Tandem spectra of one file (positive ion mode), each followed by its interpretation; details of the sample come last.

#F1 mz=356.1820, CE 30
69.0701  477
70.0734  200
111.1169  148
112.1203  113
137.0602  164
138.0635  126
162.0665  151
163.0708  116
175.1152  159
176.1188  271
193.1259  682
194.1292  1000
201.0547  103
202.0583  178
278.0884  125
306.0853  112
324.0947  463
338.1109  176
Best ion formula, uncertain: C15H31O7S+. What was isolated is the M+1 isotope of that ion. Retention 302 s.

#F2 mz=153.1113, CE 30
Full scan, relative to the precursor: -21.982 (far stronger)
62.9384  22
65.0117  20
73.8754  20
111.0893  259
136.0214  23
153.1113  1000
Ion C5H14N4Na+, likely [M+Na]+ of C5H14N4; structure open. Retention 530 s.
Candidates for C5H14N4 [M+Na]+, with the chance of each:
Agmatine, N=C(N)NCCCCN 0.36
something else 0.64

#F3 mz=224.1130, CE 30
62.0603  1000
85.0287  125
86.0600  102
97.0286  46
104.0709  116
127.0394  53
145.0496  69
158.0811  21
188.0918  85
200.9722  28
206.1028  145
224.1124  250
[M+H]+ of C8H17NO6; a weak lead is 2-aminoethyl beta-glucoside, NCCOC1OC(CO)C(O)C(O)C1O or something close to it. Likely class: Organooxygen compounds. Retention 524 s.
Candidates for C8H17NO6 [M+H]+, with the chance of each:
2-aminoethyl beta-glucoside, NCCOC1OC(CO)C(O)C(O)C1O 0.39
2-(2-hydroxyethylamino)-6-(hydroxymethyl)oxane-3,4,5-triol, OCCNC1OC(CO)C(O)C(O)C1O 0.08
something else 0.53

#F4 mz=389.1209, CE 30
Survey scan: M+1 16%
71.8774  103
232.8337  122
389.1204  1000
The ion is C15H26KO9+. Another ion of the same compound would help confirm this. Retention 338 s.

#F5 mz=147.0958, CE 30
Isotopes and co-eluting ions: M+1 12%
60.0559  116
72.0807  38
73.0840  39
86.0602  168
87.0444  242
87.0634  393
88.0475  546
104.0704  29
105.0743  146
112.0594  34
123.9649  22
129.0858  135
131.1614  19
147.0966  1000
The ion is C5H12N3O2+. What was isolated is the M+1 isotope of that ion. Retention 450 s.

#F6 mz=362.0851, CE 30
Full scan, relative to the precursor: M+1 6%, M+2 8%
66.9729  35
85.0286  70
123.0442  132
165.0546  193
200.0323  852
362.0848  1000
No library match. Candidate ion formulas, none certain: C10H21NO11P+ (100% of fragment height); C12H21KNO9+ (91% of fragment height); C15H17NNaO8+ (91% of fragment height). Precursor loses C6H10O5 to 200.0323. By mass alone: 123.0442 C7H7O2+, 85.0286 C4H5O2+. Retention 384 s.

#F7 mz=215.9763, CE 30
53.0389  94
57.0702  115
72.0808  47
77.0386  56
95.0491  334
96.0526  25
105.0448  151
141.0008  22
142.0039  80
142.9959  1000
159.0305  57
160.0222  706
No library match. No formula scored well. Retention 510 s.

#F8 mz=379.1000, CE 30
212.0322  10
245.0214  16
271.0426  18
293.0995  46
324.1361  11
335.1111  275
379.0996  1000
[M+Na]+ of C16H20O9; a weak lead is O=C(O)CC(=O)OCC1OC(OCc2ccccc2)C(O)C(O)C1O or something close to it. The spectrum may be mixed. Retention 373 s.
Candidates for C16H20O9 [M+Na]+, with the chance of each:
O=C(O)CC(=O)OCC1OC(OCc2ccccc2)C(O)C(O)C1O 0.63
Cc1ccc(OC2OC(COC(=O)CC(=O)O)C(O)C(O)C2O)cc1 (in silico) 0.03
something else 0.34

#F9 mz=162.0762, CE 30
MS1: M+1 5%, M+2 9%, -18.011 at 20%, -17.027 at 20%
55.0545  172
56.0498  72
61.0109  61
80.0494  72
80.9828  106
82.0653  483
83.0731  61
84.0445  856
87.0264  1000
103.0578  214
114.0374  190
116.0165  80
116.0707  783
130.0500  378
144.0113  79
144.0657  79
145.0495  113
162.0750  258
[M+H]+ of C6H11NO4, probably Glutamic acid gamma methyl ester, COC(=O)CCC(N)C(=O)O. Retention 449 s.
Candidates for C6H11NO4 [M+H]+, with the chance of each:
Glutamic acid gamma methyl ester, COC(=O)CCC(N)C(=O)O 0.72
methyl glutamate, COC(=O)C(N)CCC(=O)O 0.03
something else 0.25

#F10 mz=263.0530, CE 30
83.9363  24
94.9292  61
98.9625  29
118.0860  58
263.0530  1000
Likely inorganic or metal-containing ion. Retention 422 s.

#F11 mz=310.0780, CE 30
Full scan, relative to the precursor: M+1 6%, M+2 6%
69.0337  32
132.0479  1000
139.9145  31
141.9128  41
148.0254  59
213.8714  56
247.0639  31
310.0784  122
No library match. Candidate ion formulas, none certain: C11H20NO5S2+ (72% of fragment height); C14H17ClN3OS+ (61% of fragment height). The first would be C11H19NO5S2 as [M+H]+. Retention 418 s.

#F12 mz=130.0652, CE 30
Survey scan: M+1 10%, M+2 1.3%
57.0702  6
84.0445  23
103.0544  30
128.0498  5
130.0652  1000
Best ion formula, uncertain: C9H8N+. Possibly formed in the source. Retention 314 s.

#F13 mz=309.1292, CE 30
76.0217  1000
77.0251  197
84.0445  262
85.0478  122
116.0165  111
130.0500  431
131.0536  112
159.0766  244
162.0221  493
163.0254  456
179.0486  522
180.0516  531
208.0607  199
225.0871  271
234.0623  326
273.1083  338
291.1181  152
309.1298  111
The ion is C11H21N2O8+. The spectrum may be mixed. Retention 540 s.

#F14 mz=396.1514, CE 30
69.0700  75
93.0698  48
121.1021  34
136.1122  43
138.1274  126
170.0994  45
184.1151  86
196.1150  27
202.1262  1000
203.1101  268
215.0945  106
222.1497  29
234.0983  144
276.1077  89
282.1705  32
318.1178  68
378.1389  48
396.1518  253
Best ion formula, uncertain: C16H30NO6S2+. Another ion of the same compound would help confirm this. Retention 395 s.

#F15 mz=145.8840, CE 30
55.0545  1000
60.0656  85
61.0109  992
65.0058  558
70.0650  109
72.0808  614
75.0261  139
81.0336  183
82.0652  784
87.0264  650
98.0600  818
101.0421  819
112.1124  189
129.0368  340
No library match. No formula scored well. The spectrum may be mixed. Retention 521 s.

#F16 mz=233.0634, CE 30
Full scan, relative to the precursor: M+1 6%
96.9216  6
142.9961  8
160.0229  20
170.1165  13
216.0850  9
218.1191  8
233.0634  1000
The ion is C7H14NaO7+. This scan alone may not settle the call. Retention 447 s.

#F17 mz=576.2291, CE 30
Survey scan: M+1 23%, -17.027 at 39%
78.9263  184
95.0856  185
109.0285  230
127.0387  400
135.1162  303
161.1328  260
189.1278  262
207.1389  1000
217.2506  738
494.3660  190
Best ion formula, uncertain: C25H38NO14+. Retention 434 s.

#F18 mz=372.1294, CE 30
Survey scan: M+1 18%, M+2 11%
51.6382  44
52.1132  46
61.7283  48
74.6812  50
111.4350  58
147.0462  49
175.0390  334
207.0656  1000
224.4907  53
The ion is C16H22NO9+. Retention 372 s.

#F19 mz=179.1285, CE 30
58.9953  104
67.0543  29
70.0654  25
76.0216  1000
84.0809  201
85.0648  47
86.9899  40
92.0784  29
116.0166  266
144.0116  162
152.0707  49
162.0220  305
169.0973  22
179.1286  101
Likely multiply charged ion. Another ion of the same compound would help confirm this. Retention 540 s.

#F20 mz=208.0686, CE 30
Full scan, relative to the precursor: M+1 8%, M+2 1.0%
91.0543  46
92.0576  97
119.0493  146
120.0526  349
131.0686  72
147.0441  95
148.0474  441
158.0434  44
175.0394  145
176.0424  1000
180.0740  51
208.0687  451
The ion is C11H11O4+. What was isolated is the M+1 isotope of that ion. Retention 365 s.

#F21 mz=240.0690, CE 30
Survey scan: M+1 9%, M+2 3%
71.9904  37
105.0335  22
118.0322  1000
Ion C11H14NO3S+, likely [M+H]+ of C11H13NO3S; structure open. Retention 327 s.

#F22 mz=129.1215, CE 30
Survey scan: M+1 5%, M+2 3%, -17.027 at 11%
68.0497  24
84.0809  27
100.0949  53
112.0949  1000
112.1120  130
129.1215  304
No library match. No formula scored well. Precursor loses NH3 to 112.0949. Retention 428 s.

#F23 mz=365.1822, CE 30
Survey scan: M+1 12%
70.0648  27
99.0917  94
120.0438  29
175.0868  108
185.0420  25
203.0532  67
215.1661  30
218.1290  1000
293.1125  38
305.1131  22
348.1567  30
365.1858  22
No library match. Candidate ion formulas, none certain: C17H25N4O5+ (65% of fragment height). The first would be C17H24N4O5 as [M+H]+. By mass alone: 99.0917 C5H11N2+. Retention 479 s.

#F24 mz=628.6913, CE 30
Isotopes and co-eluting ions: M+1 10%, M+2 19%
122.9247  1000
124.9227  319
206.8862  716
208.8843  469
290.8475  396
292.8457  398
Likely inorganic or metal-containing ion. Retention 412 s.

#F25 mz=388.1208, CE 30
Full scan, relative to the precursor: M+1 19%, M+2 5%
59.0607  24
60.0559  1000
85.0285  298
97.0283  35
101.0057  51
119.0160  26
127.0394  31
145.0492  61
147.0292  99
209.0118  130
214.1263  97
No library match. No formula scored well. By mass alone: 147.0292 C5H7O5+, 85.0285 C4H5O2+. Retention 372 s.

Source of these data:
Sample origin: Arabidopsis thaliana
Acquired on: Thermo Q Exactive HF hybrid Orbitrap
Material: plant tissue
Method: HILIC amide, positive mode
Data set: Arabidopsis Nit1 knockout metabolomics
